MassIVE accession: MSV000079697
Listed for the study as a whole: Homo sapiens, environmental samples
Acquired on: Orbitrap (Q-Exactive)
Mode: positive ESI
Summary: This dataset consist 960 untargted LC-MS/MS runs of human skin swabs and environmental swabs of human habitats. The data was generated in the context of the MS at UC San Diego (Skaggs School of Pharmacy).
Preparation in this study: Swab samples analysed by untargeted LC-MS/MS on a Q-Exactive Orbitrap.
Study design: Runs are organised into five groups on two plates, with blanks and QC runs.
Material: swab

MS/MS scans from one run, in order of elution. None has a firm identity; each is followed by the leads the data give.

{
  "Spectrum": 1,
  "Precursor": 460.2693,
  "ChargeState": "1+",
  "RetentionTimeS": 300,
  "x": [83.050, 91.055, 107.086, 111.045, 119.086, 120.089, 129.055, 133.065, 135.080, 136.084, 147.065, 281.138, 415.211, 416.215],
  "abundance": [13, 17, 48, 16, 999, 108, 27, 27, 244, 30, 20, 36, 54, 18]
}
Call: Ion formula probably C26H38NO6+. This scan alone may not settle the call.
Peak assignments: 107.086 C8H11+; 119.086 C9H11+; 135.080 C9H11O+; 415.211 C24H31O6+ (loss of C2H7N)

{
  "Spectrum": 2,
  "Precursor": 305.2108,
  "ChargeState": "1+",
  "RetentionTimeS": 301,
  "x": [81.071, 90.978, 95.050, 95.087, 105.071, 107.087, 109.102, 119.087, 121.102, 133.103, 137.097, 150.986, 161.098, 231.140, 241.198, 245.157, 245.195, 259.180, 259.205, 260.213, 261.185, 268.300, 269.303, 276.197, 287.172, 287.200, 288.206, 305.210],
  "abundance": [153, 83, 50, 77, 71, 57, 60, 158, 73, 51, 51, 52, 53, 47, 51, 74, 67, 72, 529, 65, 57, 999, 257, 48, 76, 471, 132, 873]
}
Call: Ion C19H29O3+, likely [M+H]+ of C19H28O3; structure open.

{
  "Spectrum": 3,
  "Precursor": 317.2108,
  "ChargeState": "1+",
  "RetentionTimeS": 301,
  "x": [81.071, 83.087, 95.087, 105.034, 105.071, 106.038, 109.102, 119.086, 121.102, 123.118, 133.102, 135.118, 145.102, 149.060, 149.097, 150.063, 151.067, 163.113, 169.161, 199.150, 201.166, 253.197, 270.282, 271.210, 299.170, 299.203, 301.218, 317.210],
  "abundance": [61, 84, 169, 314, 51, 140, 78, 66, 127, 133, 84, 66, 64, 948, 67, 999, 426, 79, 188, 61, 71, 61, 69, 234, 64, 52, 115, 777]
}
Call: Ion C20H29O3+, likely [M+H]+ of C20H28O3; structure open.

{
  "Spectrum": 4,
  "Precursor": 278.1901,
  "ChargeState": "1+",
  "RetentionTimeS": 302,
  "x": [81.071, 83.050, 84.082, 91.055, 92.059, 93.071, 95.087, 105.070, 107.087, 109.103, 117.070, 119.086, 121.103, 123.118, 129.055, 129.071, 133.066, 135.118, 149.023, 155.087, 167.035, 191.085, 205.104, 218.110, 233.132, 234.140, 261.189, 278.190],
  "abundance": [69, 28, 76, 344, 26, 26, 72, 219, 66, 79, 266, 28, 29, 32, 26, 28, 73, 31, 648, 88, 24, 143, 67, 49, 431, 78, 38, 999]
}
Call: Ion formula C20H24N+; adduct and structure open.

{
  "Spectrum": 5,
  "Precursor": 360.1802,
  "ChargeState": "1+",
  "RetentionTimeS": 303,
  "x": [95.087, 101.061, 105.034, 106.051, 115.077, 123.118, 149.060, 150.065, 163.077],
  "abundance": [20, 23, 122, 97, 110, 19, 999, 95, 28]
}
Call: Ion formula probably C20H26NO5+. This scan alone may not settle the call.
Peak assignments: 105.034 C7H5O+; 149.060 C9H9O2+

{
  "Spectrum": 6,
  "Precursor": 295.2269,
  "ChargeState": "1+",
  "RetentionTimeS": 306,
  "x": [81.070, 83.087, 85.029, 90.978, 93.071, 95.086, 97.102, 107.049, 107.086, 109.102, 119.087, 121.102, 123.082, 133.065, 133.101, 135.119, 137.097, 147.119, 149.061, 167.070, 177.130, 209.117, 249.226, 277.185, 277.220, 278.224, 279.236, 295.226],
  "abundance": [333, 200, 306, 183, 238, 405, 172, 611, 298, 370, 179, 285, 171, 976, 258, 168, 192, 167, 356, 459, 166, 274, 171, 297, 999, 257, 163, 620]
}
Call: Ion formula C18H31O3+; adduct and structure open.
Peak assignments: 81.070 C6H9+; 85.029 C4H5O2+; 95.086 C7H11+; 107.049 C7H7O+; 107.086 C8H11+; 109.102 C8H13+; 119.087 C9H11+; 121.102 C9H13+; 133.065 C9H9O+; 133.101 C10H13+; 137.097 C9H13O+; 167.070 C9H11O3+; 209.117 C12H17O3+ (loss of C6H14); 295.226 C18H31O3+ (precursor)

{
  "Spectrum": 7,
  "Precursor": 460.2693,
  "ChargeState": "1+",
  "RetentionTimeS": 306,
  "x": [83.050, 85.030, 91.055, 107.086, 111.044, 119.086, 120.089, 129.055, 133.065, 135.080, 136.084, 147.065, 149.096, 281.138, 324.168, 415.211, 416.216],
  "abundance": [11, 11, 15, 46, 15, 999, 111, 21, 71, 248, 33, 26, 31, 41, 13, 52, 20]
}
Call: Ion formula probably C26H38NO6+. This scan alone may not settle the call.
Peak assignments: 107.086 C8H11+; 119.086 C9H11+; 133.065 C9H9O+; 135.080 C9H11O+; 281.138 C15H21O5+; 415.211 C24H31O6+ (loss of C2H7N)

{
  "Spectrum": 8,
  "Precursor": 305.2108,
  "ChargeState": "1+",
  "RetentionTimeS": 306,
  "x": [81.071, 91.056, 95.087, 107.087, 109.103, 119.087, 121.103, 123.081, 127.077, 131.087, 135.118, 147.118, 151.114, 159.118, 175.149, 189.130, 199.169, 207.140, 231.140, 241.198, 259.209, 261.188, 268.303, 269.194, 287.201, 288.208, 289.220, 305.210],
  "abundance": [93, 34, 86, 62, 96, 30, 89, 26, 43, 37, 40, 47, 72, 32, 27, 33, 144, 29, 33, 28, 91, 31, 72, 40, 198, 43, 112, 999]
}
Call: Ion formula probably C19H29O3+.

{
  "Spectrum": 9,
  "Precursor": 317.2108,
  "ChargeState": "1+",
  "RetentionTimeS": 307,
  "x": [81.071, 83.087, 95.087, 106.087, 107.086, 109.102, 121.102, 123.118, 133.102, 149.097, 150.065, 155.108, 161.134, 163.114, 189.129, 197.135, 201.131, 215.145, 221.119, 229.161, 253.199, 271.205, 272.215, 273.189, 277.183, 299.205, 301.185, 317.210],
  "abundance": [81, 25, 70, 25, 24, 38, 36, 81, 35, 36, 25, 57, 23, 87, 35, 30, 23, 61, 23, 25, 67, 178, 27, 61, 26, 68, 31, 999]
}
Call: Ion formula C20H29O3+; adduct and structure open.

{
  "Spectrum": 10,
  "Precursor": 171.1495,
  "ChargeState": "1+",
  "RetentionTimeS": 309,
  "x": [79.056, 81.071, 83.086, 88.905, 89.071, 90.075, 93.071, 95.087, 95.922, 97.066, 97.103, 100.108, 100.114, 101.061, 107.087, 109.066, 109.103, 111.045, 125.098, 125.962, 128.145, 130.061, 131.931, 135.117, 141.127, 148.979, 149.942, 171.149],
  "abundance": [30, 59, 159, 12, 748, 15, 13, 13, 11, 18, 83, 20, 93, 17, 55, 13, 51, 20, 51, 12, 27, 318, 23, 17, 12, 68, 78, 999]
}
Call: Ion C9H19N2O+, likely [M+H]+ of C9H18N2O; structure open.
Possible structures for C9H18N2O [M+H]+ (probability): 1-Cyclohexyl-3-ethylurea, CCNC(=O)NC1CCCCC1 (0.12); not listed (0.88)
Peak assignments: 83.086 C6H11+ (loss of C3H8N2O); 89.071 C3H9N2O+ (loss of C6H10); 171.149 C9H19N2O+ (precursor)

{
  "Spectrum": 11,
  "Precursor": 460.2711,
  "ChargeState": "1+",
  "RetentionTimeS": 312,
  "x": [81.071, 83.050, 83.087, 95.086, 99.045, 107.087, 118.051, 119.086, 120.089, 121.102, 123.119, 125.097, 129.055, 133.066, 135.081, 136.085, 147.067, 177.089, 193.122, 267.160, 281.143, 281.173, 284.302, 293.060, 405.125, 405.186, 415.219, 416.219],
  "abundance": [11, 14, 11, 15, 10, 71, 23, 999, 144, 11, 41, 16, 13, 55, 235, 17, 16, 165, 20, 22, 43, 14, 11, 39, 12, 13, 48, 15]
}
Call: Ion formula probably C26H38NO6+. This scan alone may not settle the call.
Peak assignments: 119.086 C9H11+; 135.081 C9H11O+

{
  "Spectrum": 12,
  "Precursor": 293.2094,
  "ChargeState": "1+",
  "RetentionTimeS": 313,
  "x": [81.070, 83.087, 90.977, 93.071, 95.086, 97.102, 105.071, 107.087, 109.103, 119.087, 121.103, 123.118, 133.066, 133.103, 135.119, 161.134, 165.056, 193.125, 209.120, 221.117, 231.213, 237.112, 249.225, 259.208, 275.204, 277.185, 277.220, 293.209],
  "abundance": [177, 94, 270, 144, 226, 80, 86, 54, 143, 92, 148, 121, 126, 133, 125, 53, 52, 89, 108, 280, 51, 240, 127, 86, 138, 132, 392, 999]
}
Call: Ion formula probably C16H30NaO3+. This ion alone may not settle the call.

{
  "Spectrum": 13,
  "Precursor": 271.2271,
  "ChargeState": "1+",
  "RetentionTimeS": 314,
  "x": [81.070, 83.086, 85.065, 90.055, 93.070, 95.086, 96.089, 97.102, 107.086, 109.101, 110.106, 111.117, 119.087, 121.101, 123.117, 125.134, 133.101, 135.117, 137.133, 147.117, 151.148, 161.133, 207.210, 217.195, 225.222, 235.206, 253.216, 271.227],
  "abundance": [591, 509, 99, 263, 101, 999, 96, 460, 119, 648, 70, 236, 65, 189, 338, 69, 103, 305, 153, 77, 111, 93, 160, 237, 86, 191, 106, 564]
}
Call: Ion C16H31O3+, likely [M+H]+ of C16H30O3; structure open.
Peak assignments: 81.070 C6H9+; 83.086 C6H11+; 85.065 C5H9O+; 93.070 C7H9+; 95.086 C7H11+; 97.102 C7H13+; 107.086 C8H11+; 109.101 C8H13+; 111.117 C8H15+; 121.101 C9H13+; 123.117 C9H15+; 133.101 C10H13+; 135.117 C10H15+; 137.133 C10H17+; 147.117 C11H15+; 151.148 C11H19+; 207.210 C15H27+ (loss of CH2O2 + H2O); 217.195 C16H25+ (loss of 3 H2O); 225.222 C15H29O+ (loss of CH2O2); 235.206 C16H27O+ (loss of 2 H2O); 253.216 C16H29O2+ (loss of H2O); 271.227 C16H31O3+ (precursor)

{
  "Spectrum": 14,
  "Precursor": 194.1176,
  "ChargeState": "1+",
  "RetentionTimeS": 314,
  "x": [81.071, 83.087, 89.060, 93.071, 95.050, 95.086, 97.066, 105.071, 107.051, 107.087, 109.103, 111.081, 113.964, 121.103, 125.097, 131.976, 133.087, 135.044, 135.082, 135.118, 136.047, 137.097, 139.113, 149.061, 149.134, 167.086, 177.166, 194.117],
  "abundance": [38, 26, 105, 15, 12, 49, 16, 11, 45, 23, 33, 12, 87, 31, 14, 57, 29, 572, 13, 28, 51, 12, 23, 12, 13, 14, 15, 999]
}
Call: Ion formula C11H16NO2+; adduct and structure open. This scan alone may not settle the call.
Peak assignments: 83.087 C6H11+; 95.086 C7H11+ (loss of C4H5NO2); 107.087 C8H11+ (loss of C3H5NO2); 135.044 C8H7O2+ (loss of C3H9N); 194.117 C11H16NO2+ (precursor)

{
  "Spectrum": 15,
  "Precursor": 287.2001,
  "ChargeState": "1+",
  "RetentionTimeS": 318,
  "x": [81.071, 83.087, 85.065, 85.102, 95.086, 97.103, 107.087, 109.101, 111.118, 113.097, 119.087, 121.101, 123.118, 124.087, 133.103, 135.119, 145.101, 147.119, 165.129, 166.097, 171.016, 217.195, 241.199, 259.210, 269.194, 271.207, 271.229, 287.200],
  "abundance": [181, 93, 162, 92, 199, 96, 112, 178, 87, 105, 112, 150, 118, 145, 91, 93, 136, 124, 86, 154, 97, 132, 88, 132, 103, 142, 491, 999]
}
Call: Ion formula probably C19H27O2+. This scan alone may not settle the call.
